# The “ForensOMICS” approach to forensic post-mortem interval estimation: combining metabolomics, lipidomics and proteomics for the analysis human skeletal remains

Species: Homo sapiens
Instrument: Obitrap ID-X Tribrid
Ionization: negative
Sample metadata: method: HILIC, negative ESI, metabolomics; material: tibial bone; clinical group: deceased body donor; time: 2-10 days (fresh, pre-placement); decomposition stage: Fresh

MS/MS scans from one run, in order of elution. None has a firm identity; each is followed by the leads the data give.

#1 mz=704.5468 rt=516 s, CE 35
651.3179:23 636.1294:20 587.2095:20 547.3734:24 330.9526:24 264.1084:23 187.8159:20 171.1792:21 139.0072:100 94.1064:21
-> Ion formula probably C40H75NNaO7-. Another ion of the same compound would help confirm this. Some main peaks are unassigned, so the spectrum may be mixed.

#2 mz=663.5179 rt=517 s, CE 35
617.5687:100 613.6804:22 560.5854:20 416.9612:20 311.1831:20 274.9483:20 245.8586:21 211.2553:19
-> Reads as inorganic or metal-containing ion. Confidence 0.65.

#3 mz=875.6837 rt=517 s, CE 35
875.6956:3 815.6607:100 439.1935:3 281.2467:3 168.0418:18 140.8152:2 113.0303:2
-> Probably SM 42:1;O3, C47H95N2O7P, as [M+HCOO]-. Confidence 0.84.
Peaks: 168.0418 = C4H11NO4P-; 815.6607 = C46H92N2O7P-

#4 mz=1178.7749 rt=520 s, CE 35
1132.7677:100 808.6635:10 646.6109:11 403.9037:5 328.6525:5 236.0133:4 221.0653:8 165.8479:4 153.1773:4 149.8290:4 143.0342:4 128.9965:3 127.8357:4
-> Ion formula probably C61H112NO20-. This scan alone may not settle the call. Confidence 0.85.
Peaks: 143.0342 = C6H7O4-; 221.0653 = C8H13O7-; 808.6635 = C48H90NO8-; 1132.7677 = C60H110NO18-

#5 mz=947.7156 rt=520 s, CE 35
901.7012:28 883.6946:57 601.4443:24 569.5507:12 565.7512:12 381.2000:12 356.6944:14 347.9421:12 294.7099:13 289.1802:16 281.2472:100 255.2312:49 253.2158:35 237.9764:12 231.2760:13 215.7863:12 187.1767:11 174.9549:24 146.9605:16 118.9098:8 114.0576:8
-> Ion formula probably C56H97O11-. The selected precursor is its M+2 isotope peak. Confidence 0.51.

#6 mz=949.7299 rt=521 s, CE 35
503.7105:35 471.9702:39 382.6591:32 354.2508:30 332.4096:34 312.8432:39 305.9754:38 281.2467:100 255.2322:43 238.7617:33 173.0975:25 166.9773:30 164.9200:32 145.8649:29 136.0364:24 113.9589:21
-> Ion formula probably C63H97O6-. This scan alone may not settle the call. Some main peaks are unassigned, so the spectrum may be mixed.

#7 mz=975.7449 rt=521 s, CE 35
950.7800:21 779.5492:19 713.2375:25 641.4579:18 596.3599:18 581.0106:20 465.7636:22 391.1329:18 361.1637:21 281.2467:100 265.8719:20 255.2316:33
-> Ion formula probably C65H99O6-. This scan alone may not settle the call. Confidence 0.73.
Peaks: 255.2316 = C16H31O2-; 281.2467 = C18H33O2-; 361.1637 = C20H25O6-; 391.1329 = C27H19O3-; 641.4579 = C43H61O4-

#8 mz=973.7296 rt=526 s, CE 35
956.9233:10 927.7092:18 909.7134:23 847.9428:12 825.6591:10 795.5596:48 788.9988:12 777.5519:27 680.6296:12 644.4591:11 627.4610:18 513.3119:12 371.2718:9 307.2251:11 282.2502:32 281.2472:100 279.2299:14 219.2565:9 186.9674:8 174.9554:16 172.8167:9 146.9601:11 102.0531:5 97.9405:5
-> Composition C58H101O11-; not identified further. This scan alone may not settle the call. Confidence 0.94.
Peaks: 279.2299 = C18H31O2-; 281.2472 = C18H33O2-; 307.2251 = C19H31O3-; 371.2718 = C28H35-; 513.3119 = C38H41O-; 777.5519 = C45H77O10-; 795.5596 = C45H79O11-; 825.6591 = C52H89O7-; 909.7134 = C57H97O8-

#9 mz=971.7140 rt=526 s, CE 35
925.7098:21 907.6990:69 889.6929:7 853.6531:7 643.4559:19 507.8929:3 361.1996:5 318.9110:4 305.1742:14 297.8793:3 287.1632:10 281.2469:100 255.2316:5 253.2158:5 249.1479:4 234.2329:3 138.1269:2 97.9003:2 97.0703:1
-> Ion formula probably C58H99O11-. Confidence 0.82.
Peaks: 249.1479 = C15H21O3-; 253.2158 = C16H29O2-; 255.2316 = C16H31O2-; 281.2469 = C18H33O2-; 287.1632 = C18H23O3-; 305.1742 = C18H25O4-; 361.1996 = C21H29O5-; 643.4559 = C39H63O7-; 853.6531 = C53H89O8-; 889.6929 = C57H93O7-; 907.6990 = C57H95O8-; 925.7098 = C57H97O9-

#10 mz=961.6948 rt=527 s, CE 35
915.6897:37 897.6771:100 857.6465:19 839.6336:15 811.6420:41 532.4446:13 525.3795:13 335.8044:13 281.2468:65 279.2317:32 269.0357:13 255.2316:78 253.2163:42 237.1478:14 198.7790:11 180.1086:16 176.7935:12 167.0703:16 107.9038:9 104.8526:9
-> Precursor loses CH2O2 to 915.6897, CH2O2 + H2O to 897.6771. No confident formula. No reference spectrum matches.

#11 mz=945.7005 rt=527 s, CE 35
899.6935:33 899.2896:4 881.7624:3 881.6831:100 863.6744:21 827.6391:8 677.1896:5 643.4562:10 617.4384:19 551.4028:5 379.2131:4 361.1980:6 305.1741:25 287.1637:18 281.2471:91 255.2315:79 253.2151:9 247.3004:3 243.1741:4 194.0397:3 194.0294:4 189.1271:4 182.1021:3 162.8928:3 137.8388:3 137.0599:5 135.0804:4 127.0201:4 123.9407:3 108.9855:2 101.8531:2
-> Ion formula probably C56H97O11-. Confidence 0.88.
Peaks: 137.0599 = C8H9O2-; 243.1741 = C17H23O-; 253.2151 = C16H29O2-; 255.2315 = C16H31O2-; 281.2471 = C18H33O2-; 287.1637 = C18H23O3-; 305.1741 = C18H25O4-; 617.4384 = C37H61O7-; 643.4562 = C39H63O7-; 827.6391 = C51H87O8-; 863.6744 = C55H91O7-; 881.6831 = C55H93O8-; 899.6935 = C55H95O9-

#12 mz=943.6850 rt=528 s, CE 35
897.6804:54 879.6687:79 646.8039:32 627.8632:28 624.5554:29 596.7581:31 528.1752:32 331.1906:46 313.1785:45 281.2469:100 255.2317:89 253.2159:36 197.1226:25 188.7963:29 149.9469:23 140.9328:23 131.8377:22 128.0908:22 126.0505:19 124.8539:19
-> Ion formula probably C54H94F3O9-. Another ion of the same compound would help confirm this. Confidence 0.61.
Peaks: 255.2317 = C16H31O2-; 897.6804 = C53H92F3O7-

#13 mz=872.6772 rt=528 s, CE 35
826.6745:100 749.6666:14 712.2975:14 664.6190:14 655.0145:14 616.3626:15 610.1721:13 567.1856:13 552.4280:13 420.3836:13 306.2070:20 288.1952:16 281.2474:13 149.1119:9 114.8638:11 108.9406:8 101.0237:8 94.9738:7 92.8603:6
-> Ion formula probably C49H94NO11-. This scan alone may not settle the call. Confidence 0.76.
Peaks: 101.0237 = C4H5O3-; 281.2474 = C18H33O2-; 288.1952 = C18H26NO2-; 306.2070 = C18H28NO3-; 420.3836 = C27H50NO2-; 552.4280 = C32H58NO6-; 664.6190 = C42H82NO4-; 749.6666 = C47H89O6-; 826.6745 = C48H92NO9-

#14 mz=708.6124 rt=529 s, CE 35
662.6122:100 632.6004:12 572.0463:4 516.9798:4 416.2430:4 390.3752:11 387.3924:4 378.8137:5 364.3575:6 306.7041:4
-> A weak lead: Cer 42:2;O3, C42H81NO4, [M+HCOO]-. Confidence 0.70.
Peaks: 364.3575 = C24H46NO-; 390.3752 = C26H48NO-; 632.6004 = C41H78NO3-; 662.6122 = C42H80NO4-

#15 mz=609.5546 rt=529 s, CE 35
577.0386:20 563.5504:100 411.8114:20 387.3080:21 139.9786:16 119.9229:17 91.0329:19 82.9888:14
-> Ion formula probably C37H73N2O4-. Some main peaks are unassigned, so the spectrum may be mixed.

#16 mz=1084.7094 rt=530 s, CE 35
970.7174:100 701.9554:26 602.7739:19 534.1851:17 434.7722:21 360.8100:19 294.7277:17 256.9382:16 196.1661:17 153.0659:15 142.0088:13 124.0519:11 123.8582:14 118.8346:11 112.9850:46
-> Ion formula probably C56H103NNaO17-. Another ion of the same compound would help confirm this. Confidence 0.88.
Peaks: 112.9850 = C2H2NaO4-; 196.1661 = C10H23NNaO-; 256.9382 = C2H2NaO13-
